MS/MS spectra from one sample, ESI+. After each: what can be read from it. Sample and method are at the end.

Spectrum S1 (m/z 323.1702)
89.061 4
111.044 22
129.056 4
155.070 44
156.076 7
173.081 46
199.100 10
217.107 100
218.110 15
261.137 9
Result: Likely bis[2-(2-hydroxyethoxy)ethyl] hexanedioate, O=C(CCCCC(=O)OCCOCCO)OCCOCCO (C14H26O8, [M+H]+). Likely class: Fatty Acyls. Confidence 0.74. tR 0.2 min.
Chance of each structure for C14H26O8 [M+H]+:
bis[2-(2-hydroxyethoxy)ethyl] hexanedioate, O=C(CCCCC(=O)OCCOCCO)OCCOCCO 0.74
other 0.26
Peak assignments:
m/z 217.107 C10H17O5+ (C4H10O3 lost)
m/z 111.044 C6H7O2+
m/z 89.061 C4H9O2+

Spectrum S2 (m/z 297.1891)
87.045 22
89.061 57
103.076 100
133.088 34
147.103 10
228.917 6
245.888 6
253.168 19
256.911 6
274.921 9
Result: Likely formula C13H28O7 ([M+H]+, ion C13H29O7+). A better scan would help confirm this. Confidence 0.81. tR 0.2 min.
Chance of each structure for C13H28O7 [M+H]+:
hexaethylene glycol monomethyl ether, COCCOCCOCCOCCOCCOCCO 0.45
other 0.55
Peak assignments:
m/z 147.103 C7H15O3+ (C6H14O4 lost)
m/z 103.076 C5H11O2+ (C8H18O5 lost)
m/z 89.061 C4H9O2+
m/z 87.045 C4H7O2+

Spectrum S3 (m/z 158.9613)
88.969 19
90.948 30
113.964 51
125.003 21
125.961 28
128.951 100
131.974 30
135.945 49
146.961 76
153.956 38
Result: Likely inorganic or metal-containing ion. Confidence 0.80. tR 0.2 min.

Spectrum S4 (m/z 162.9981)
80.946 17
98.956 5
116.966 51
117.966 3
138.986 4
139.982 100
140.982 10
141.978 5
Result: Likely inorganic or metal-containing ion. Confidence 0.80. tR 0.2 min.

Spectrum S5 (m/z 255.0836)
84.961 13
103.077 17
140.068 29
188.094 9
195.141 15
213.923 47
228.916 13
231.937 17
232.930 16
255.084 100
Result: Best ion formula, uncertain: C10H16NaO6+. Another ion of the same compound would help confirm this. Much of the strong signal is not assigned to this ion. tR 0.2 min.

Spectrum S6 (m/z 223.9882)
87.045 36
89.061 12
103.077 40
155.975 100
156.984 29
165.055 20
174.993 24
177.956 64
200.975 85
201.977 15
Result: Likely inorganic or metal-containing ion. Confidence 0.80. tR 0.2 min.

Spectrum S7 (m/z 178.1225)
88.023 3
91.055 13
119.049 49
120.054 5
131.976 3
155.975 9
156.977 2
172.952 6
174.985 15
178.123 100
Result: Best ion formula, uncertain: C11H16NO+. Confidence 0.87. tR 0.2 min.
Peak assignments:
m/z 178.123 precursor
m/z 119.049 C8H7O+ (C3H9N lost)
m/z 91.055 C7H7+ (C4H9NO lost)

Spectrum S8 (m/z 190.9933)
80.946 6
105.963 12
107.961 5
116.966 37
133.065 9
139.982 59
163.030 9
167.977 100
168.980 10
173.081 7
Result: Likely inorganic or metal-containing ion. Confidence 0.80. tR 0.2 min.

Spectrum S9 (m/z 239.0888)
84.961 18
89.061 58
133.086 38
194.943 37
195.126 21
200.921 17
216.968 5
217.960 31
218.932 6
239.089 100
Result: Best ion formula, uncertain: C10H16NaO5+. Another ion of the same compound would help confirm this. tR 0.2 min.

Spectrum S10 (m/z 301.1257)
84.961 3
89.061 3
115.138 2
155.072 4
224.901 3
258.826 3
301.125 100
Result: Best ion formula, uncertain: C12H22NaO7+. A better scan would help confirm this. tR 0.2 min.

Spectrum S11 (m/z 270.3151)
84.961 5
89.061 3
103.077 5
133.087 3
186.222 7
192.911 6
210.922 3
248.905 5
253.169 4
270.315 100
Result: Best ion formula, uncertain: C18H40N+. A better scan would help confirm this. tR 0.3 min.

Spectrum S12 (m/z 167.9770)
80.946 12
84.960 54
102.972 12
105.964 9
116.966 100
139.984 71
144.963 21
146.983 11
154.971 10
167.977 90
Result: Likely inorganic or metal-containing ion. Confidence 0.80. tR 0.3 min.

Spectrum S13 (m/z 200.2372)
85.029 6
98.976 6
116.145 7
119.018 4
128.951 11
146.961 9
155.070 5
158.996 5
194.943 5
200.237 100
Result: Best ion formula, uncertain: C13H30N+. tR 0.3 min.

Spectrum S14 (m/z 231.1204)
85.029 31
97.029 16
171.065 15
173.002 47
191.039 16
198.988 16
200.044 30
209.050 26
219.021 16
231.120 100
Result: Best ion formula, uncertain: C9H20NaO5+. A better scan would help confirm this. Much of the strong signal is not assigned to this ion. tR 0.3 min.

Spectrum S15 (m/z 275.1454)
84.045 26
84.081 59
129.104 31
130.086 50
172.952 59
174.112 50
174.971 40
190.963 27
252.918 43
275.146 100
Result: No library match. No confident formula. Fragments with one fitting formula: 129.104 C6H13N2O+, 84.081 C5H10N+, 84.045 C4H6NO+. Possible markers: 84.081 (lysine or pipecolate immonium), 84.045 (glutamate or glutamine fragment). tR 0.3 min.

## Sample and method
Organism: Homo sapiens
Mass spectrometer: Q Exactive
Preparation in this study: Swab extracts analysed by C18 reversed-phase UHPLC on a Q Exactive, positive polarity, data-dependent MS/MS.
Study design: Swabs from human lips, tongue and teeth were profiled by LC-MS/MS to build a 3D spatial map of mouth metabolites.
Material: mouth swab
Method: C18 RP-UHPLC, Q Exactive, positive mode
Dataset: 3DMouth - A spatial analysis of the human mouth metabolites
Tags: Human, Swab, Mouth, Teeth
